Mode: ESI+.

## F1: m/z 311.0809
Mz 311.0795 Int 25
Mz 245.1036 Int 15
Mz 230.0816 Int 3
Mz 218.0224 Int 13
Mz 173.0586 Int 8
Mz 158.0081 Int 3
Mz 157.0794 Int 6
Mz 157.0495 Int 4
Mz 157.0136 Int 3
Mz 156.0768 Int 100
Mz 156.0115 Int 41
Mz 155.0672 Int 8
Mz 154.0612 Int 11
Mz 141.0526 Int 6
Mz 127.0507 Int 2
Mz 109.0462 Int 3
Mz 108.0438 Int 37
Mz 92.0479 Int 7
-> [M+H]+ of C12H14N4O4S, probably Sulfadimethoxine, COc1cc(NS(=O)(=O)c2ccc(N)cc2)nc(OC)n1. Class: Benzene and substituted derivatives. (p = 0.79). Retention 4.3 min.
Peak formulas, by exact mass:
- 108.0438 = C6H6NO+
- 154.0612 = C6H8N3O2+
- 156.0115 = C6H6NO2S+
- 156.0768 = C6H10N3O2+
- 157.0495 = C7H9O4+
- 218.0224 = C6H8N3O4S+
- 245.1036 = C12H13N4O2+
- 311.0795 = precursor
Possible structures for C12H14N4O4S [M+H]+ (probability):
- Sulfadimethoxine, COc1cc(NS(=O)(=O)c2ccc(N)cc2)nc(OC)n1 (0.79)
- sulphamoprine, COc1cc(OC)nc(NS(=O)(=O)c2ccc(N)cc2)n1 (0.09)
- Sulfadoxine, COc1ncnc(NS(=O)(=O)c2ccc(N)cc2)c1OC (0.05)
- none of these (0.07)

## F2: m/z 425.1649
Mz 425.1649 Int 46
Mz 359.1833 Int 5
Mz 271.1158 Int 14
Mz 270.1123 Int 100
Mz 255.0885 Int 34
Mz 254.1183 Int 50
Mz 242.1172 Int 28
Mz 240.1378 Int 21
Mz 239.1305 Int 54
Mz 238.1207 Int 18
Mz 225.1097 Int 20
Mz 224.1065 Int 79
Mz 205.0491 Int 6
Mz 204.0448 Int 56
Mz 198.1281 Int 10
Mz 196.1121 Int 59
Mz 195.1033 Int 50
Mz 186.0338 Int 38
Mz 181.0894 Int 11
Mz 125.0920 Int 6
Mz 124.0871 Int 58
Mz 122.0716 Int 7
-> Ranked ion formulas (unconfirmed): C22H25N4O3S+ (score 0.20, explains 92%). Fragments with one fitting formula: 124.0871 C6H10N3+. Retention 5.6 min.

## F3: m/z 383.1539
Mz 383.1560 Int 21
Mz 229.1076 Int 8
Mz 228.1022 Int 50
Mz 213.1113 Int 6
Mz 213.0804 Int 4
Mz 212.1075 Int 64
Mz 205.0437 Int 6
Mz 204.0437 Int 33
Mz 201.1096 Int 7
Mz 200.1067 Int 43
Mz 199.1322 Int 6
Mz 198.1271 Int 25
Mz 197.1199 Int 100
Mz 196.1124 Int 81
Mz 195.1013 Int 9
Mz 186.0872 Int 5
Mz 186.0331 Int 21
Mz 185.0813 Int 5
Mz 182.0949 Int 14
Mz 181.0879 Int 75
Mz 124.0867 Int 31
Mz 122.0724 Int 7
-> Ion formula probably C20H23N4O2S+. Class: Benzene and substituted derivatives. (p = 0.78). Retention 6.3 min.
Peak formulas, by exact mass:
- 124.0867 = C6H10N3+
- 185.0813 = C10H9N4+
- 196.1124 = C14H14N+
- 197.1199 = C14H15N+•
- 198.1271 = C14H16N+
- 200.1067 = C13H14NO+
- 205.0437 = C10H9N2OS+
- 212.1075 = C14H14NO+
- 213.0804 = C8H13N4OS+
- 228.1022 = C14H14NO2+
- 383.1560 = precursor

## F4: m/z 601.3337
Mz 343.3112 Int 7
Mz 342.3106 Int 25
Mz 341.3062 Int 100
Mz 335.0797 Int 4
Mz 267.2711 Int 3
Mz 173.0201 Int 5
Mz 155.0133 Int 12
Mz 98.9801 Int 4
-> Likely the lipid LPI 18:0 (C27H53O12P, [M+H]+). (p = 0.78). Retention 7.4 min.
Peak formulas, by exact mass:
- 173.0201 = C3H10O6P+
- 341.3062 = C21H41O3+

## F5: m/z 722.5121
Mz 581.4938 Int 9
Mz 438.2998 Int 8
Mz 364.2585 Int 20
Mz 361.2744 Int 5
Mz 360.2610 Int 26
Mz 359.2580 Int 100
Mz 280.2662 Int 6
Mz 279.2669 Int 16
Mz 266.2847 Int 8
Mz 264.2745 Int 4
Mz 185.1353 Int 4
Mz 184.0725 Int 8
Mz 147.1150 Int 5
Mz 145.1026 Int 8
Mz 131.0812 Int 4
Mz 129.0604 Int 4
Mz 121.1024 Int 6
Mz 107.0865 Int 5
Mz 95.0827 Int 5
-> Ion formula probably C41H73NO7P+. Another ion of the same compound would help confirm this. (p = 0.69). Retention 7.5 min.
Peak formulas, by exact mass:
- 266.2847 = C18H36N+
- 279.2669 = C19H35O+
- 359.2580 = C23H35O3+
- 361.2744 = C23H37O3+
- 438.2998 = C21H45NO6P+
- 581.4938 = C39H65O3+

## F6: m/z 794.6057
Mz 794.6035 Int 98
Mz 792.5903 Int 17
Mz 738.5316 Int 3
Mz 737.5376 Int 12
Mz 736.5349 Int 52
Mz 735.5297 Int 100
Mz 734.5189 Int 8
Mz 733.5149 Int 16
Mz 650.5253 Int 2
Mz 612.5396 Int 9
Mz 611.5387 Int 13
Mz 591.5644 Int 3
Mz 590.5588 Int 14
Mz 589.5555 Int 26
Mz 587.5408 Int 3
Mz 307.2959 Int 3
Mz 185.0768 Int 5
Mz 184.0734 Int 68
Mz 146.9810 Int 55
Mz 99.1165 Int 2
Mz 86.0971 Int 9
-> Likely the lipid PC O-38:5 (C46H84NO7P, [M+H]+). A better scan would help confirm this. (p = 0.80). Retention 8.6 min.
Peak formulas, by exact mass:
- 86.0971 = C5H12N+
- 589.5555 = C39H73O3+
- 611.5387 = C41H71O3+
- 735.5297 = C43H76O7P+
- 794.6035 = precursor

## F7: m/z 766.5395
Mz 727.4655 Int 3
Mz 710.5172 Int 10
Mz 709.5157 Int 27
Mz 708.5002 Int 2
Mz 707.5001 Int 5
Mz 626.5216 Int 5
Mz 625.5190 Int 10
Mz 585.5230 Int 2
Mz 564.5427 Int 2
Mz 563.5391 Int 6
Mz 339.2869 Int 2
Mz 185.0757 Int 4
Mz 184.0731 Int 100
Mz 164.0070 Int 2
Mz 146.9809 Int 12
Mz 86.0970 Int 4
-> The ion is C43H77NO8P+. Class: Glycerophospholipids. A better scan would help confirm this. (p = 0.96). Retention 9.0 min.
Peak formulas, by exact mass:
- 563.5391 = C37H71O3+
- 625.5190 = C41H69O4+
- 707.5001 = C41H72O7P+
- 709.5157 = C41H74O7P+

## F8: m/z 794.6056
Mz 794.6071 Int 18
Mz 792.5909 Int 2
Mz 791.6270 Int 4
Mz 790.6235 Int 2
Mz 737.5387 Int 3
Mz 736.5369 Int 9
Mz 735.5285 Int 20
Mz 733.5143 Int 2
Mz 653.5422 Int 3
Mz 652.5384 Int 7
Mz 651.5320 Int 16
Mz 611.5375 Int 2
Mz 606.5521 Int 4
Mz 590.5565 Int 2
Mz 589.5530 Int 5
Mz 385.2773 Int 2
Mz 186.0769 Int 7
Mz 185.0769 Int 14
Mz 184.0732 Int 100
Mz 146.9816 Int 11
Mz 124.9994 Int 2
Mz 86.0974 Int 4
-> Ion formula probably C46H85NO7P+. Another ion of the same compound would help confirm this. (p = 0.71). Retention 9.4 min.
Peak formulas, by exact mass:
- 86.0974 = C5H12N+
- 589.5530 = C39H73O3+
- 794.6071 = precursor

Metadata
Source given for the study: food metagenome
Mass spectrometer: maXis
Preparation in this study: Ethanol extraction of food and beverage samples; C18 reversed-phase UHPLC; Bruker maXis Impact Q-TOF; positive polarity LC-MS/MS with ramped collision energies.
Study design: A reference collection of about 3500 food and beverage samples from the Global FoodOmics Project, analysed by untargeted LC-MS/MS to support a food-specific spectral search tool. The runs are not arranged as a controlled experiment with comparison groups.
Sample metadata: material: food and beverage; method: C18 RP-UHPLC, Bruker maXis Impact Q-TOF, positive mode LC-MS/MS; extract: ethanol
Title: Global Foodomics dataset 3500
Accession: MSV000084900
